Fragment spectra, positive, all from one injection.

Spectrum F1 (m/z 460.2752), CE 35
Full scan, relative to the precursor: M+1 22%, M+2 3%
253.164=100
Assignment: Tentative formulas, best first: C19H42NO11+, score 0.48. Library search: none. Elutes at 35.0 min.

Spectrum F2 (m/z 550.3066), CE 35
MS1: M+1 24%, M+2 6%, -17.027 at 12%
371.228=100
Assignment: Ion C22H48NO14+, likely [M+NH4]+ of C22H44O14; structure open. Likely class: Organooxygen compounds. This scan alone may not settle the call. Elutes at 35.5 min.
Peak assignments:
- m/z 371.228 C16H35O9+ loss of C6H13NO5
Ranked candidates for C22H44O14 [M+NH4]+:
- OCCOCCOCCOCCOCCOCCOCCOCCOC1OC(CO)C(O)C(O)C1O (in silico) 16%
- none of these 84%

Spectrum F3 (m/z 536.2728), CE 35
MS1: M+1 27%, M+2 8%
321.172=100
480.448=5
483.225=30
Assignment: Tentative formulas, best first: C28H39N3NaO6+, score 0.11. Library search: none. Elutes at 36.9 min.

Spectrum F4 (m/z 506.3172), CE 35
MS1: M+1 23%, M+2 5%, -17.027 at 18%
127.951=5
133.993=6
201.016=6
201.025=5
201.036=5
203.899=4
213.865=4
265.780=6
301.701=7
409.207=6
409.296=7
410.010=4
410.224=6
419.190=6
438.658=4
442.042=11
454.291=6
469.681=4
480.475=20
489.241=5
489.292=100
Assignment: Losses from the precursor: NH3 to 489.292. No confident formula. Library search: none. Elutes at 39.1 min.

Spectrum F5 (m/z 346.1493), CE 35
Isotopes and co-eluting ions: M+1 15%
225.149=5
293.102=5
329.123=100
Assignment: Tentative composition C15H24NO8+. Elutes at 39.5 min.
Peak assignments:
- m/z 329.123 C15H21O8+ loss of NH3
- m/z 293.102 C15H17O6+ loss of 2 H2O + NH3
- m/z 225.149 C13H21O3+ loss of C2H3NO5

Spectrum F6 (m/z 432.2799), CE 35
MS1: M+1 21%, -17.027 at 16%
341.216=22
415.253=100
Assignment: Losses from the precursor: NH3 to 415.253, C3H9NO2 to 341.216. No confident formula. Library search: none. Elutes at 40.7 min.

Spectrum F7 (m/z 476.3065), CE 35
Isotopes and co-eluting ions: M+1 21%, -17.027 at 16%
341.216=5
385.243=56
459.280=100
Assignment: Losses from the precursor: NH3 to 459.280, C3H9NO2 to 385.243. No confident formula. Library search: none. Elutes at 41.9 min.

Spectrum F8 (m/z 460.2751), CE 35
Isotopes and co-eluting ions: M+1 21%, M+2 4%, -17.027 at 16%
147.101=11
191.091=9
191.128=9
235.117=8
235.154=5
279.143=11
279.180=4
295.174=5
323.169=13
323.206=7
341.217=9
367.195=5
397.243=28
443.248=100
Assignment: Losses from the precursor: NH3 to 443.248. Tentative formulas, best first: C19H42NO11+, score 0.88. Top candidate: [M+NH4]+ of C19H38O11. Assuming C19H42NO11+: assigned ions: 443.248 C19H39O11+, 397.243 C18H37O9+, 367.195 C16H31O9+, 341.217 C15H33O8+, 323.206 C15H31O7+, 295.174 C13H27O7+, 279.180 C13H27O6+, 235.154 C11H23O5+, 235.117 C10H19O6+, 191.128 C9H19O4+, 191.091 C8H15O5+, 147.101 C7H15O3+. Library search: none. Elutes at 44.9 min.

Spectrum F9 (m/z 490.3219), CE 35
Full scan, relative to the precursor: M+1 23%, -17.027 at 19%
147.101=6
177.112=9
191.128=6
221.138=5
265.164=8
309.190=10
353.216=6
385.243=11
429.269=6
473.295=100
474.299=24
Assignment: Tentative composition C21H48NO11+. Another ion of the same compound would help confirm this. Elutes at 44.9 min.
Peak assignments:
- m/z 473.295 C21H45O11+ loss of NH3
- m/z 429.269 C19H41O10+ loss of C2H7NO
- m/z 385.243 C17H37O9+ loss of C4H11NO2
- m/z 265.164 C12H25O6+
- m/z 221.138 C10H21O5+
- m/z 191.128 C9H19O4+
- m/z 177.112 C8H17O4+
- m/z 147.101 C7H15O3+

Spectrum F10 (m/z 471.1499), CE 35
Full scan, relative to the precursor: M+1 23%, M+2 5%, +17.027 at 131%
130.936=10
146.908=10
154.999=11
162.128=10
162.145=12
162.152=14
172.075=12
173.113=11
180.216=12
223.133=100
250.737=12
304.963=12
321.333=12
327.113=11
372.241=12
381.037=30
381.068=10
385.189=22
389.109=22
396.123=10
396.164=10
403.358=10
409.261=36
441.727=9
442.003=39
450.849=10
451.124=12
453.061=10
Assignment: Tentative composition C21H27O12+. Some main peaks are unassigned, so the spectrum may be mixed. Elutes at 45.8 min.

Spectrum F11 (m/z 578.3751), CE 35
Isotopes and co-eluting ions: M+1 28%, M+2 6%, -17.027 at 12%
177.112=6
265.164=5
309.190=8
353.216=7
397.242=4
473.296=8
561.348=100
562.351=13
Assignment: Losses from the precursor: NH3 to 561.348. No confident formula. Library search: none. Elutes at 46.5 min.

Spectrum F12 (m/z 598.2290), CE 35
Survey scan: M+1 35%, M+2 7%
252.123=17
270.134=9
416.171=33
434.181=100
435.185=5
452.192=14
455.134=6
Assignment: Tentative composition C31H36NO11+. Elutes at 48.9 min.
Peak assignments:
- m/z 455.134 C24H23O9+ loss of C7H13NO2
- m/z 452.192 C22H30NO9+ loss of C9H6O2
- m/z 434.181 C22H28NO8+ loss of C9H8O3
- m/z 416.171 C22H26NO7+ loss of C9H10O4
- m/z 270.134 C13H20NO5+
- m/z 252.123 C13H18NO4+

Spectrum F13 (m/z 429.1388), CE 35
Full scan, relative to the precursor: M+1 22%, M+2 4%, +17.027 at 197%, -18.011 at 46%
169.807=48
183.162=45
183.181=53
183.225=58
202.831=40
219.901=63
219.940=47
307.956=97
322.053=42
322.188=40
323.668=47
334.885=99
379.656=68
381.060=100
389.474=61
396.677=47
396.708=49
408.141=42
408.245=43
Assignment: Tentative composition C19H25O11+. Another ion of the same compound would help confirm this. Some main peaks are unassigned, so the spectrum may be mixed. Elutes at 49.7 min.

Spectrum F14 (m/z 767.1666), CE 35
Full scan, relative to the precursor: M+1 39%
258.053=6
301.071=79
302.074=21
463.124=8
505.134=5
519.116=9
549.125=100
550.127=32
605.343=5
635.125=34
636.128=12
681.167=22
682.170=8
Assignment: Losses from the precursor: C3H2O3 to 681.167, C5H8O4 to 635.125. No confident formula. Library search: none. Elutes at 51.0 min.

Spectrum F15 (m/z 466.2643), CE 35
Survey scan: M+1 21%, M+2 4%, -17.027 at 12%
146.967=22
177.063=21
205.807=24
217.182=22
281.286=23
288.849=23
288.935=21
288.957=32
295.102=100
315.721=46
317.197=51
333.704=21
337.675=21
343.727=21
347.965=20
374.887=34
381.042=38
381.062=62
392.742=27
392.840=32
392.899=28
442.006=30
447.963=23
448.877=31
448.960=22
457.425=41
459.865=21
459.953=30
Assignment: Tentative composition C21H40NO10+. Some main peaks are unassigned, so the spectrum may be mixed. Elutes at 51.1 min.

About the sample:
Listed for the study as a whole: Petroselinum crispum, blank sample
MS platform: LTQ-FT (Thermo Fisher Scientific)
Run details: cultivar: Paramount; organism: Petroselinum crispum; treatment: greenhouse grown; tissue: shoot
Project: LC-MS analysis of parsley
